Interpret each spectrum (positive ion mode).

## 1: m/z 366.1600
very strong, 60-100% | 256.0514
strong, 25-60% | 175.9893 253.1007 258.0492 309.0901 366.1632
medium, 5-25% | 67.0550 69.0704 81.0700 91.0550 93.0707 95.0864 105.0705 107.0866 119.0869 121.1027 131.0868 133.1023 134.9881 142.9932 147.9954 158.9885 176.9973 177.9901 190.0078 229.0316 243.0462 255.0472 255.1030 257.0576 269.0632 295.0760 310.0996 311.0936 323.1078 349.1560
Small ions: 107.0866 C8H11+, 105.0705 C8H9+, 95.0864 C7H11+, 93.0707 C7H9+, 91.0550 C7H7+, 81.0700 C6H9+, 69.0704 C5H9+, 67.0550 C5H7+. Formula: undetermined. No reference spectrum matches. RT = 5.2 min

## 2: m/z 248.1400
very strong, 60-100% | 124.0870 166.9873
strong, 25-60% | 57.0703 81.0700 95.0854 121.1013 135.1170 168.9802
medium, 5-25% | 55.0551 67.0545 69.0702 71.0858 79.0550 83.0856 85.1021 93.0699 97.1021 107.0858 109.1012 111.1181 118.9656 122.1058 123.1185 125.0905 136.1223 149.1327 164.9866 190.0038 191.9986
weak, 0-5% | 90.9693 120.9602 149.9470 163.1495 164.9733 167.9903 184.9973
Small ions: 149.1327 C11H17+, 135.1170 C10H15+, 121.1013 C9H13+, 109.1012 C8H13+, 107.0858 C8H11+, 97.1021 C7H13+, 95.0854 C7H11+, 93.0699 C7H9+, 85.1021 C6H13+, 83.0856 C6H11+, 81.0700 C6H9+, 79.0550 C6H7+, 71.0858 C5H11+, 69.0702 C5H9+, 67.0545 C5H7+, 57.0703 C4H9+, 55.0551 C4H7+. Formula: undetermined. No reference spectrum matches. RT = 5.2 min

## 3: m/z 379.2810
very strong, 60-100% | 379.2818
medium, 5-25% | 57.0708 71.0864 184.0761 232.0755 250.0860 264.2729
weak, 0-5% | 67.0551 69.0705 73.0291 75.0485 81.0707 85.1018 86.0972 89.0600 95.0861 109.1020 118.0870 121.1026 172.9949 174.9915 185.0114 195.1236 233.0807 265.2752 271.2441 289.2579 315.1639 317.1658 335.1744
Small ions: 118.0870 C5H12NO2+, 109.1020 C8H13+, 95.0861 C7H11+, 89.0600 C4H9O2+, 86.0972 C5H12N+, 85.1018 C6H13+, 81.0707 C6H9+, 73.0291 C3H5O2+, 71.0864 C5H11+, 69.0705 C5H9+, 67.0551 C5H7+, 57.0708 C4H9+. Formula: undetermined. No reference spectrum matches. RT = 5.2 min

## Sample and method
Organism: Mus musculus
MS platform: Q-Exactive
Preparation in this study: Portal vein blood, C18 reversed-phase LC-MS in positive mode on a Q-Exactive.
Latitude and longitude as deposited: 32.84 N, 117.26 W
Medium: high-fat diet
Treatment: air (control)
Method: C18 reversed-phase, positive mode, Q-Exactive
Material: portal vein blood
Genotype: LDLR knockout
Time: 4 weeks
Project: Mouse Blood Metabolites
Tags: Mouse, Blood
